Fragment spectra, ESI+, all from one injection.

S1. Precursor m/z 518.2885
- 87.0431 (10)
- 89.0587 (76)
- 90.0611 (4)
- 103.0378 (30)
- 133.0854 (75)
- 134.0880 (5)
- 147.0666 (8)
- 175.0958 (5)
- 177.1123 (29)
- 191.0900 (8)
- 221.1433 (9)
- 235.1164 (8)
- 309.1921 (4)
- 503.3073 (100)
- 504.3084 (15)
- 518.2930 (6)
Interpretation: Fragments with one fitting formula: 103.0378 C4H7O3+, 89.0587 C4H9O2+, 87.0431 C4H7O2+. Commonly read as 89.0587 (polyethylene glycol unit), though other structures fit. No confident formula. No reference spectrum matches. RT = 2.9 min

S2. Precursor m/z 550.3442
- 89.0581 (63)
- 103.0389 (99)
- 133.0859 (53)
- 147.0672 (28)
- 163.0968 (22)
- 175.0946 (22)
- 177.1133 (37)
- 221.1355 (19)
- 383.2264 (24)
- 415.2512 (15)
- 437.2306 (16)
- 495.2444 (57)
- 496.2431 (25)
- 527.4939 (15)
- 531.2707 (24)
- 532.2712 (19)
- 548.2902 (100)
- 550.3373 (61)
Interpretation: Fragments with one fitting formula: 133.0859 C6H13O3+, 103.0389 C4H7O3+. Commonly read as 133.0859 (polyethylene glycol unit), though other structures fit. No confident formula. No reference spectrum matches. RT = 2.9 min

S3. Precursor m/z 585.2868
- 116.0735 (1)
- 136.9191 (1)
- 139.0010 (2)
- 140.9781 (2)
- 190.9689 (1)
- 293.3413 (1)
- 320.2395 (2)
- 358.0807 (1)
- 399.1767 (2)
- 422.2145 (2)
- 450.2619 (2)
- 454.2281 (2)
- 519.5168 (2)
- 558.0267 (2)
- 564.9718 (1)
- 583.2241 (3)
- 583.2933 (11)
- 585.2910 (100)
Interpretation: Tentative composition C24H50KO13+. This scan alone may not settle the call. RT = 2.9 min

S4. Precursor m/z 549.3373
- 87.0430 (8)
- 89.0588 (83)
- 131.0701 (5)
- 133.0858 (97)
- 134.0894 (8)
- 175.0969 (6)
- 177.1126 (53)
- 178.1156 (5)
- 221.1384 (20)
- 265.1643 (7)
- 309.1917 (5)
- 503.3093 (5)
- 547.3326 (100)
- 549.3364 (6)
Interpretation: Fragments with one fitting formula: 89.0588 C4H9O2+, 87.0430 C4H7O2+. Commonly read as 89.0588 (polyethylene glycol unit), though other structures fit. No confident formula. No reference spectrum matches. RT = 2.9 min

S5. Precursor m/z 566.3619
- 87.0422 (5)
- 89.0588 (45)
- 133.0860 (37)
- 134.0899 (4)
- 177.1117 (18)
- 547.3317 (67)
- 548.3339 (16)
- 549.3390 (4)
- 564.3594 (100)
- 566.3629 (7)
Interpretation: Fragments with one fitting formula: 133.0860 C6H13O3+, 89.0588 C4H9O2+. Commonly read as 133.0860 (polyethylene glycol unit), 89.0588 (polyethylene glycol unit), though other structures fit. No confident formula. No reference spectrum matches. RT = 2.9 min

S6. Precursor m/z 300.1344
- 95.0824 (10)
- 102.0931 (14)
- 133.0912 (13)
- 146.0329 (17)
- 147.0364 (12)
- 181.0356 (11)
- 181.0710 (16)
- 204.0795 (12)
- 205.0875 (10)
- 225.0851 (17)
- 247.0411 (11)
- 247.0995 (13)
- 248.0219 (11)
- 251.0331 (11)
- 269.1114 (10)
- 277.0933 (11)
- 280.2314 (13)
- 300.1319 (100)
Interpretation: The ion is C16H18N3O3+. This scan alone may not settle the call. Some main peaks are unassigned, so the spectrum may be mixed. RT = 3.0 min

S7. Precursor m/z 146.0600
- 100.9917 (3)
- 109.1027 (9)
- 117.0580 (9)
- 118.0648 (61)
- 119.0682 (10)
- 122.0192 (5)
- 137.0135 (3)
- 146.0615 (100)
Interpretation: Precursor loses CO to 118.0648. Fragments with one fitting formula: 118.0648 C8H8N+. Ranked ion formulas (unconfirmed): C9H8NO+, score 0.90. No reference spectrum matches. RT = 3.0 min

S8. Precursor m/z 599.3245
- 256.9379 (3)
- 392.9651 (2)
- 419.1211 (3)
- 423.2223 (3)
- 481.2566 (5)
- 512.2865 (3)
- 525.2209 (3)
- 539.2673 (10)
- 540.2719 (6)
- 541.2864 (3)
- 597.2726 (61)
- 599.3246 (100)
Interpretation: Tentative composition C25H52NaO14+. Another ion of the same compound would help confirm this. RT = 3.0 min

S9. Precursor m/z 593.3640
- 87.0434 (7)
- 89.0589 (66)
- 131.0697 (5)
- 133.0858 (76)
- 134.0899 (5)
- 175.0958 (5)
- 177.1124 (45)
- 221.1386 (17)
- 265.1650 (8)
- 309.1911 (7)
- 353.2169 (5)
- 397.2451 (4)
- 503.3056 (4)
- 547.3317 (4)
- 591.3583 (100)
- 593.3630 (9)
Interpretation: Fragments with one fitting formula: 89.0589 C4H9O2+, 87.0434 C4H7O2+. Commonly read as 89.0589 (polyethylene glycol unit), though other structures fit. No confident formula. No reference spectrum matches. RT = 3.0 min

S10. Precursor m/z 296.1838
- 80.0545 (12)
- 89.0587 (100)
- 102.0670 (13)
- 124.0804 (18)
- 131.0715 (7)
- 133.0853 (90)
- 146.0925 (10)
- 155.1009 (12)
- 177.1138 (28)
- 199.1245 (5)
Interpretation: Tentative composition C16H26NO4+. This scan alone may not settle the call. Estimated probability 0.66. RT = 3.0 min

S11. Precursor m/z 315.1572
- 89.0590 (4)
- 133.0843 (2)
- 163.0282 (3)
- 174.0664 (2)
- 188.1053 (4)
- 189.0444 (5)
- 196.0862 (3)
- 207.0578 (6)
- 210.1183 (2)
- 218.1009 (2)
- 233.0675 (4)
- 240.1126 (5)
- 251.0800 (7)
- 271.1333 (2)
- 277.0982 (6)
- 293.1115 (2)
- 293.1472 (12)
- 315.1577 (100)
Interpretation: Tentative composition C19H23O4+. This scan alone may not settle the call. RT = 3.0 min

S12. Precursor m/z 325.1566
- 89.0580 (21)
- 113.9149 (15)
- 123.0761 (11) C3H11N2O3+
- 126.0912 (13) C7H12NO+ loss of C12H9NO2
- 136.0759 (45) C8H10NO+ loss of C11H11NO2
- 137.0800 (15)
- 139.1031 (9)
- 147.0444 (9) C9H7O2+ loss of C10H14N2O
- 164.0193 (10)
- 164.0705 (82) C9H10NO2+ loss of C10H11NO
- 182.0829 (96) C12H10N2+•
- 205.0775 (10)
- 241.0943 (12)
- 309.1418 (12)
- 318.1927 (17)
- 323.1511 (15)
- 323.2031 (15)
- 325.1561 (100) precursor
Interpretation: Likely formula C19H20N2O3 ([M+H]+, ion C19H21N2O3+). This scan alone may not settle the call. Estimated probability 0.73. RT = 3.0 min

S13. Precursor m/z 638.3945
- 87.0437 (18) C4H7O2+
- 89.0593 (100) C4H9O2+
- 103.0742 (14) C5H11O2+
- 133.0868 (69)
- 177.1124 (81) C8H17O4+
- 178.1154 (15)
- 207.1240 (12) C12H17NO2+•
- 219.1256 (14) C13H17NO2+•
- 221.1423 (23)
- 327.2032 (9)
- 427.2685 (10)
- 547.3287 (12) C24H51O13+ loss of C3H9NO2
- 583.2856 (11)
- 619.3126 (10)
- 635.3843 (79)
- 636.3406 (17)
- 636.3869 (27)
- 638.3961 (57) precursor
Interpretation: Likely formula C27H56O15 ([M+NH4]+, ion C27H60NO15+). Likely class: Organooxygen compounds. Estimated probability 0.85. RT = 3.0 min.
Chance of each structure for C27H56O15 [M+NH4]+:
- OCCOCCOCCOCCOCCOCCOCCOCCOCCOCCOCCOCCOCCOCO (in silico), p=6%
- OCCOCCOCCOCCOCCOCCOCCOCCOCCOCCOCCOCCOCC(O)CO (in silico), p=5%
- other, p=89%

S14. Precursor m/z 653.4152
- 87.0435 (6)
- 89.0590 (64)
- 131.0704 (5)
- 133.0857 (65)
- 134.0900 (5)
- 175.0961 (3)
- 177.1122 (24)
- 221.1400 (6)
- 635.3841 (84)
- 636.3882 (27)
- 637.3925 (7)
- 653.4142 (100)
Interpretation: Fragments with one fitting formula: 131.0704 C6H11O3+, 89.0590 C4H9O2+, 87.0435 C4H7O2+. Commonly read as 89.0590 (polyethylene glycol unit), though other structures fit. No confident formula. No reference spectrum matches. RT = 3.0 min

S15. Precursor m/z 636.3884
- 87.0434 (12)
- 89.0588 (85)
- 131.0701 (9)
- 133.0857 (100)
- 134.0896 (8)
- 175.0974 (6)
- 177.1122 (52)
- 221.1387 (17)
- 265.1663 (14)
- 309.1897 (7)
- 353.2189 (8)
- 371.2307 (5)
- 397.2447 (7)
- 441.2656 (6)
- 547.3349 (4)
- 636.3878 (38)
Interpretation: Fragments with one fitting formula: 89.0588 C4H9O2+, 87.0434 C4H7O2+. Commonly read as 89.0588 (polyethylene glycol unit), though other structures fit. No confident formula. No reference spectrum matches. RT = 3.1 min

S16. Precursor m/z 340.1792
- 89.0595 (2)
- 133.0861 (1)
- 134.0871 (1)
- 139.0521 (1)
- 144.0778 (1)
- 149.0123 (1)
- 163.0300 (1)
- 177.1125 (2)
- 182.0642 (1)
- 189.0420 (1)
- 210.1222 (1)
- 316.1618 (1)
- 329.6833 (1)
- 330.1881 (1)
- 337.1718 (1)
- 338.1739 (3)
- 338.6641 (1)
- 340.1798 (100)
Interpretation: Fragments with one fitting formula: 133.0861 C6H13O3+, 89.0595 C4H9O2+. Commonly read as 133.0861 (polyethylene glycol unit), 89.0595 (polyethylene glycol unit), though other structures fit. No confident formula. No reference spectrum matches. RT = 3.1 min

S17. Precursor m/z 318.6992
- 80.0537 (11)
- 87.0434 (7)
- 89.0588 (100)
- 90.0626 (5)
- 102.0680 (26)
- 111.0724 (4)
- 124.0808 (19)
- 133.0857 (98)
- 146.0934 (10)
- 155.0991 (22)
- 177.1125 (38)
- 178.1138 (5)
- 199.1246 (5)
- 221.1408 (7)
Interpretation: Fragments with one fitting formula: 89.0588 C4H9O2+, 87.0434 C4H7O2+. Commonly read as 89.0588 (polyethylene glycol unit), though other structures fit. No confident formula. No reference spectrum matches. RT = 3.1 min

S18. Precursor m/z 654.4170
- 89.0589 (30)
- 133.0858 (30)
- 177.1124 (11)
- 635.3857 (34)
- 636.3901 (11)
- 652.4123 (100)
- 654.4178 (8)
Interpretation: Tentatively HO-PEG14-OH, OCCOCCOCCOCCOCCOCCOCCOCCOCCOCCOCCOCCOCCOCCO (C28H58O15, [M+NH4]+). The selected precursor is its M+2 isotope peak. Estimated probability 0.67. RT = 3.1 min

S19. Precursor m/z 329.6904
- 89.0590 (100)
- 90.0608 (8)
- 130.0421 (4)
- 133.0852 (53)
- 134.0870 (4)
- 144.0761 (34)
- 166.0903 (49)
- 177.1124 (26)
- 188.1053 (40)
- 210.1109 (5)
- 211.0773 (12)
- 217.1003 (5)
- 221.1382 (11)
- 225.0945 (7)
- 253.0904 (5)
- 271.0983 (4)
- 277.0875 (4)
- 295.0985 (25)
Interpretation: Fragments with one fitting formula: 89.0590 C4H9O2+. Commonly read as 89.0590 (polyethylene glycol unit), though other structures fit. No confident formula. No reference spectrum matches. RT = 3.1 min

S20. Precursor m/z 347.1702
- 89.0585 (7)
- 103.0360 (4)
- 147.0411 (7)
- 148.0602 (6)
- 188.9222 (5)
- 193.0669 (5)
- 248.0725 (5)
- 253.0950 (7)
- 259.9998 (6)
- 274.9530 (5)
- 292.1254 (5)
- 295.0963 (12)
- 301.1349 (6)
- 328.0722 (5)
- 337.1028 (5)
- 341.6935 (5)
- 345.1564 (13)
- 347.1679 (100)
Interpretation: Tentative composition C16H27O8+. This scan alone may not settle the call. RT = 3.1 min

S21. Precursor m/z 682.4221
- 87.0438 (10) C4H7O2+
- 89.0589 (50) C4H9O2+
- 90.0624 (6)
- 131.0704 (9) C6H11O3+
- 133.0857 (64) C6H13O3+
- 134.0904 (9)
- 175.0974 (13)
- 177.1125 (39) C8H17O4+
- 178.1153 (5)
- 221.1397 (8)
- 265.1605 (8)
- 309.1924 (9)
- 353.2197 (6)
- 415.2505 (7) C18H39O10+
- 441.2666 (6)
- 679.4139 (100)
- 680.4106 (37)
- 682.4202 (25) precursor
Interpretation: Likely formula C29H60O16 ([M+NH4]+, ion C29H64NO16+). Likely class: Organooxygen compounds. Estimated probability 0.84. RT = 3.1 min

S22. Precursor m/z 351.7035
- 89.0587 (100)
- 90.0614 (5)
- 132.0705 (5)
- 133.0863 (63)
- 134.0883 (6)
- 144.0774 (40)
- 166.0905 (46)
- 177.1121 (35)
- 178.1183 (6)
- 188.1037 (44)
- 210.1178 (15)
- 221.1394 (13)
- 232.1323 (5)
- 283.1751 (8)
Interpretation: Fragments with one fitting formula: 133.0863 C6H13O3+, 89.0587 C4H9O2+. Commonly read as 133.0863 (polyethylene glycol unit), 89.0587 (polyethylene glycol unit), though other structures fit. No confident formula. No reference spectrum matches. RT = 3.1 min

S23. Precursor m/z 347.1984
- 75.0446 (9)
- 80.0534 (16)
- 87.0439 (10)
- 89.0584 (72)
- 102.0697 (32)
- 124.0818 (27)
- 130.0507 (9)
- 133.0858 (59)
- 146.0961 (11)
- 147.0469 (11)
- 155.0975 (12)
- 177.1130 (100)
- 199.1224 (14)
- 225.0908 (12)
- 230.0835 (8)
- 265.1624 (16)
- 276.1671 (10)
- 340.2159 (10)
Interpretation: Fragments with one fitting formula: 146.0961 C10H12N+, 87.0439 C4H7O2+, 75.0446 C3H7O2+. No confident formula. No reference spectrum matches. RT = 3.2 min

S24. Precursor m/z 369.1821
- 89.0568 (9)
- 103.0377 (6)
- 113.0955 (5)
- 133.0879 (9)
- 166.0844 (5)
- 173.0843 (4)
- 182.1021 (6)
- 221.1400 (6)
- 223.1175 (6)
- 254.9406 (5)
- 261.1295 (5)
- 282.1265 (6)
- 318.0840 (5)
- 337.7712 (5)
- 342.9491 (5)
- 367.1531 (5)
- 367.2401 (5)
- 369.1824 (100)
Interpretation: Tentative composition C21H25N2O4+. This scan alone may not settle the call. RT = 3.2 min

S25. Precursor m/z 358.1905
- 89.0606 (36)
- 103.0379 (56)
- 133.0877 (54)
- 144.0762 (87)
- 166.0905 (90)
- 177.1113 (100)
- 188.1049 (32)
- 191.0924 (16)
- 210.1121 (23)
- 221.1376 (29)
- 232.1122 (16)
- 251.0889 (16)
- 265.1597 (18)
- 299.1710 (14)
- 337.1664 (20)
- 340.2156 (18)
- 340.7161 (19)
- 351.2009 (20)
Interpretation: Fragments with one fitting formula: 144.0762 C5H10N3O2+, 103.0379 C4H7O3+. No confident formula. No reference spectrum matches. RT = 3.2 min

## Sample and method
Sample origin: Homo sapiens
Instrument: maXis
Study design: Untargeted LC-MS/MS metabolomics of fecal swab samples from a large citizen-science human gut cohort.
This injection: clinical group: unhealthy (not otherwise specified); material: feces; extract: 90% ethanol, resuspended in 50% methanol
Project: AmericanGut3K dataset
